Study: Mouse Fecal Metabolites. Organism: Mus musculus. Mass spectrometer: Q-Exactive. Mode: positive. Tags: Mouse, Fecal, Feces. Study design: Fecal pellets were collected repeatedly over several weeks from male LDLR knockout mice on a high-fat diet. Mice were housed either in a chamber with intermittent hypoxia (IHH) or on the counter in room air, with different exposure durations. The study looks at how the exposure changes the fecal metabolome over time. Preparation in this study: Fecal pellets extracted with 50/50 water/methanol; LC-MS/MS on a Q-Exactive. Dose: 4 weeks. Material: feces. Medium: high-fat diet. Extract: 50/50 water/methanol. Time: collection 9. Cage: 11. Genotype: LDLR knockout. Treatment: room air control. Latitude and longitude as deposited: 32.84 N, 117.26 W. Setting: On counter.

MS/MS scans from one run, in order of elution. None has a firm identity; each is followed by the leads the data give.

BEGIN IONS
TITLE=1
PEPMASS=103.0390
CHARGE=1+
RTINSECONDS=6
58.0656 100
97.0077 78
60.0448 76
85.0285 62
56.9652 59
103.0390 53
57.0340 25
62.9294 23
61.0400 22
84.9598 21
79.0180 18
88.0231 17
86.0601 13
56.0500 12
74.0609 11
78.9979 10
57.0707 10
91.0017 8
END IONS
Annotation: Ion C4H7O3+, likely [M+H]+ of C4H6O3; structure open. Some main peaks are unassigned, so the spectrum may be mixed.

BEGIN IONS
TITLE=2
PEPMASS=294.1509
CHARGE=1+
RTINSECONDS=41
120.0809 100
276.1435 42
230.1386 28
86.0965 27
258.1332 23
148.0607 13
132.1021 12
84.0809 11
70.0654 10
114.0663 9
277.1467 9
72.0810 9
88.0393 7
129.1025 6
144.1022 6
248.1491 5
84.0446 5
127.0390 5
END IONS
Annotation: By mass alone: 120.0809 C8H10N+, 88.0393 C3H6NO2+, 86.0965 C5H12N+, 84.0809 C5H10N+, 84.0446 C4H6NO+, 72.0810 C4H10N+, 70.0654 C4H8N+. Tentative formulas, best first: C16H24NO2S+ (score 0.10, explains 58%). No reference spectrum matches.

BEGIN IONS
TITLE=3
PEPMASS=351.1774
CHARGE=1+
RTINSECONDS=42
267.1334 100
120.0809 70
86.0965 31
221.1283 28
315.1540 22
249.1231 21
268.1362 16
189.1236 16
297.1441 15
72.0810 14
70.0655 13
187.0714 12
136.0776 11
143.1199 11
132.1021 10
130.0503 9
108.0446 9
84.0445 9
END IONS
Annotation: Ion C14H27N2O8+, likely [M+H]+ of C14H26N2O8; structure open. A better scan would help confirm this.
Peak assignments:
- 315.1540 C14H23N2O6+ loss of 2 H2O
- 297.1441 C14H21N2O5+ loss of 3 H2O
- 267.1334 C13H19N2O4+ loss of CH8O4
- 249.1231 C13H17N2O3+
- 221.1283 C12H17N2O2+
- 189.1236 C8H17N2O3+
- 187.0714 C7H11N2O4+
- 132.1021 C6H14NO2+
- 130.0503 C5H8NO3+
- 120.0809 C8H10N+
- 108.0446 C6H6NO+
- 86.0965 C5H12N+
- 84.0445 C4H6NO+
- 72.0810 C4H10N+
- 70.0655 C4H8N+

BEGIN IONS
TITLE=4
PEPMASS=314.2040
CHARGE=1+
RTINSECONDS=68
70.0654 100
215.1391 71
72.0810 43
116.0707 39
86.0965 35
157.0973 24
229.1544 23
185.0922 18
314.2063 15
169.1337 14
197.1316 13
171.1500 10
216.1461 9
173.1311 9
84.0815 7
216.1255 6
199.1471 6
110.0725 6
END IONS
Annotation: By mass alone: 171.1500 C9H19N2O+, 116.0707 C5H10NO2+, 86.0965 C5H12N+, 84.0815 C5H10N+, 72.0810 C4H10N+, 70.0654 C4H8N+. No confident formula. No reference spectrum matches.

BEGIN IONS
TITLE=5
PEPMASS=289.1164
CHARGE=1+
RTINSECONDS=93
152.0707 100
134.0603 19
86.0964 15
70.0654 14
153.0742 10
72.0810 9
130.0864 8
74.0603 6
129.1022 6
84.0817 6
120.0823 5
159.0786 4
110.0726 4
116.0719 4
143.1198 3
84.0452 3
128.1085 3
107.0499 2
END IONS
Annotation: Ion formula probably C13H18N2NaO4+. This ion alone may not settle the call.
Peak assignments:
- 159.0786 C9H12NaO+
- 152.0707 C8H10NO2+
- 134.0603 C8H8NO+
- 130.0864 C6H12NO2+
- 129.1022 C6H13N2O+
- 86.0964 C5H12N+
- 84.0817 C5H10N+
- 74.0603 C3H8NO+
- 72.0810 C4H10N+
- 70.0654 C4H8N+

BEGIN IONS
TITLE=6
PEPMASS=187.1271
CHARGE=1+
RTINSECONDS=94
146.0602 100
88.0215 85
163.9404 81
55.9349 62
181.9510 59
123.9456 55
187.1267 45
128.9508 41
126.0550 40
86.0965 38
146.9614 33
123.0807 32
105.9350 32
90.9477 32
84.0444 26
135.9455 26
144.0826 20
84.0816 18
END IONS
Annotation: Ion formula probably C9H19N2S+. This spectrum alone may not be enough to confirm it. Some main peaks are unassigned, so the spectrum may be mixed.

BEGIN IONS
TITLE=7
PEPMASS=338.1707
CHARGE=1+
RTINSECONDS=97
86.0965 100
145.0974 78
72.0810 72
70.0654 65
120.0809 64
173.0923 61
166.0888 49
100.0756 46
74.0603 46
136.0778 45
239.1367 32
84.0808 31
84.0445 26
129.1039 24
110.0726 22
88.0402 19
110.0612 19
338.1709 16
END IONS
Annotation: Tentatively Ala-Thr-Phe, CC(N)C(=O)NC(C(=O)NC(Cc1ccccc1)C(=O)O)C(C)O or a related isomer (C16H23N3O5, [M+H]+).
Possible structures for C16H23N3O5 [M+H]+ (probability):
- Ala-Thr-Phe, CC(N)C(=O)NC(C(=O)NC(Cc1ccccc1)C(=O)O)C(C)O: 11%
- Thr-Ala-Phe, CC(NC(=O)C(N)C(C)O)C(=O)NC(Cc1ccccc1)C(=O)O: 4%
- not listed: 85%
Peak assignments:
- 338.1709 C16H24N3O5+ precursor
- 173.0923 C7H13N2O3+
- 145.0974 C6H13N2O2+
- 120.0809 C8H10N+
- 100.0756 C5H10NO+
- 88.0402 C3H6NO2+
- 86.0965 C5H12N+
- 84.0808 C5H10N+
- 84.0445 C4H6NO+
- 74.0603 C3H8NO+
- 72.0810 C4H10N+
- 70.0654 C4H8N+

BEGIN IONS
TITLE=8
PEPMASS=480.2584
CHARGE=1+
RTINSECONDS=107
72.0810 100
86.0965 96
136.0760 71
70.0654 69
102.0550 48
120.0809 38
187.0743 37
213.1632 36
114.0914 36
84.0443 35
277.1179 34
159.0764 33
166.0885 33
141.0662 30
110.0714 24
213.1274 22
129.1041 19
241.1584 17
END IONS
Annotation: By mass alone: 159.0764 C6H11N2O3+, 136.0760 C8H10NO+, 120.0809 C8H10N+, 102.0550 C4H8NO2+, 86.0965 C5H12N+, 84.0443 C4H6NO+, 72.0810 C4H10N+, 70.0654 C4H8N+. No confident formula. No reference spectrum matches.

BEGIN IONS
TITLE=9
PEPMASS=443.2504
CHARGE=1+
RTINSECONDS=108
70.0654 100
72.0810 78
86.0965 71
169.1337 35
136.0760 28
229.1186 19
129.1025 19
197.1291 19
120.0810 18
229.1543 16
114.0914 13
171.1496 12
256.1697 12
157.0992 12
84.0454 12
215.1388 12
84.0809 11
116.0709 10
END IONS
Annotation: Ion formula probably C20H35N4O7+. This ion alone may not settle the call.
Peak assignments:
- 256.1697 C17H22NO+
- 229.1543 C11H21N2O3+
- 229.1186 C10H17N2O4+
- 215.1388 C10H19N2O3+
- 197.1291 C10H17N2O2+
- 171.1496 C9H19N2O+
- 169.1337 C9H17N2O+
- 136.0760 C8H10NO+
- 129.1025 C6H13N2O+
- 120.0810 C8H10N+
- 116.0709 C5H10NO2+
- 114.0914 C6H12NO+
- 86.0965 C5H12N+
- 84.0809 C5H10N+
- 84.0454 C4H6NO+
- 72.0810 C4H10N+
- 70.0654 C4H8N+

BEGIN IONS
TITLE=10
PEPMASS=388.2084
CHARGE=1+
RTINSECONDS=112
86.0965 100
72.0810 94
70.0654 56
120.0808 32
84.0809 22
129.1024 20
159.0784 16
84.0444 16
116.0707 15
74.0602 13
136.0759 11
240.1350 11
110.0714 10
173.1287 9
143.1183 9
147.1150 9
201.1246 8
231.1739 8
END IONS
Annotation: By mass alone: 143.1183 C7H15N2O+, 120.0808 C8H10N+, 116.0707 C5H10NO2+, 86.0965 C5H12N+, 84.0809 C5H10N+, 84.0444 C4H6NO+, 74.0602 C3H8NO+, 72.0810 C4H10N+, 70.0654 C4H8N+. Tentative formulas, best first: C17H30N3O7+ (score 0.19, explains 93%). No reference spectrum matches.

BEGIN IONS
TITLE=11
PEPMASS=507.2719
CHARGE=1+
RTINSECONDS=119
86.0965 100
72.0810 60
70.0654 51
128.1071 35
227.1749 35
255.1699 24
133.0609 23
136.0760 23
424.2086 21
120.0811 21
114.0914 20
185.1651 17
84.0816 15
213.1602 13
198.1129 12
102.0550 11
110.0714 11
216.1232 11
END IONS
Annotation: By mass alone: 120.0811 C8H10N+, 102.0550 C4H8NO2+, 86.0965 C5H12N+, 84.0816 C5H10N+, 72.0810 C4H10N+, 70.0654 C4H8N+. No confident formula. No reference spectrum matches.

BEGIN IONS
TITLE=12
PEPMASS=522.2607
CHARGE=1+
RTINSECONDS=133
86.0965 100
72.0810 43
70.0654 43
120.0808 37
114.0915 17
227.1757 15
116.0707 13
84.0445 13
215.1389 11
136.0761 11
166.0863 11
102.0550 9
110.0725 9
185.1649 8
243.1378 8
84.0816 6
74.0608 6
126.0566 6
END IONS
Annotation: By mass alone: 136.0761 C8H10NO+, 120.0808 C8H10N+, 116.0707 C5H10NO2+, 102.0550 C4H8NO2+, 86.0965 C5H12N+, 84.0816 C5H10N+, 84.0445 C4H6NO+, 74.0608 C3H8NO+, 72.0810 C4H10N+, 70.0654 C4H8N+. No confident formula. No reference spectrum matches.

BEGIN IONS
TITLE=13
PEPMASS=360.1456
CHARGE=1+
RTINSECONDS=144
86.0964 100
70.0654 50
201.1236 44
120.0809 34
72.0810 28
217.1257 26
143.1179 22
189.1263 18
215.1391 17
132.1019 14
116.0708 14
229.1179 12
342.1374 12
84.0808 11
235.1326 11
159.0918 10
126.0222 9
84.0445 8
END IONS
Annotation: Ion C16H26NO6S+, likely [M+H]+ of C16H25NO6S; structure open.
Peak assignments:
- 342.1374 C16H24NO5S+ loss of H2O
- 235.1326 C14H19O3+
- 217.1257 C11H21O2S+
- 132.1019 C6H14NO2+
- 126.0222 C2H8NO3S+
- 120.0809 C8H10N+
- 116.0708 C5H10NO2+
- 86.0964 C5H12N+
- 84.0808 C5H10N+
- 84.0445 C4H6NO+
- 72.0810 C4H10N+
- 70.0654 C4H8N+

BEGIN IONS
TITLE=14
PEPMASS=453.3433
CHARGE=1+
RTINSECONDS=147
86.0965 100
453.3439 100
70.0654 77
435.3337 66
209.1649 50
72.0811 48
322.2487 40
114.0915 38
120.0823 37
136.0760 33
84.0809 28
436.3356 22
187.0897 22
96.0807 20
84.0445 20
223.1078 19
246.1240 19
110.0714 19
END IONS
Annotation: Ion formula probably C24H45N4O4+.
Peak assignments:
- 453.3439 C24H45N4O4+ precursor
- 435.3337 C24H43N4O3+ loss of H2O
- 322.2487 C18H32N3O2+
- 246.1240 C13H16N3O2+
- 223.1078 C11H15N2O3+
- 209.1649 C12H21N2O+
- 136.0760 C8H10NO+
- 114.0915 C6H12NO+
- 110.0714 C5H8N3+
- 96.0807 C6H10N+
- 86.0965 C5H12N+
- 84.0809 C5H10N+
- 84.0445 C4H6NO+
- 72.0811 C4H10N+
- 70.0654 C4H8N+

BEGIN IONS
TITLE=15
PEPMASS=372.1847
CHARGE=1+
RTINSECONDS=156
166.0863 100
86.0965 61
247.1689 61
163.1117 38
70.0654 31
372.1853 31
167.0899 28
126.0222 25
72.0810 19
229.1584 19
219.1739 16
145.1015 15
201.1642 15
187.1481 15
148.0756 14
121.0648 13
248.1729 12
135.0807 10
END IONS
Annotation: Ion C18H30NO5S+, likely [M+H]+ of C18H29NO5S; structure open.
Peak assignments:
- 372.1853 C18H30NO5S+ precursor
- 247.1689 C16H23O2+
- 229.1584 C16H21O+
- 219.1739 C15H23O+
- 201.1642 C15H21+
- 187.1481 C14H19+
- 166.0863 C9H12NO2+
- 163.1117 C11H15O+
- 148.0756 C9H10NO+
- 145.1015 C11H13+
- 135.0807 C9H11O+
- 126.0222 C2H8NO3S+
- 121.0648 C8H9O+
- 86.0965 C5H12N+
- 72.0810 C4H10N+
- 70.0654 C4H8N+
